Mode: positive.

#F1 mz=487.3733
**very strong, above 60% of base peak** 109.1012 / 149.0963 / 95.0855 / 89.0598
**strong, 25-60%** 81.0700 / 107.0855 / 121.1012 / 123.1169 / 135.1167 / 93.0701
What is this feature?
By mass alone: 135.1167 C10H15+, 123.1169 C9H15+, 109.1012 C8H13+, 107.0855 C8H11+, 95.0855 C7H11+, 93.0701 C7H9+, 89.0598 C4H9O2+, 81.0700 C6H9+. Often a marker: 89.0598 (polyethylene glycol unit); isomers are possible. Ranked ion formulas (unconfirmed): C26H51N2O6+ (score 0.36, explains 100%). tR 311 s.

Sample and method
Sample origin: Rattus norvegicus
Instrument: Q Exactive
This injection: material: feces
Study: ONR RatStudy
Repository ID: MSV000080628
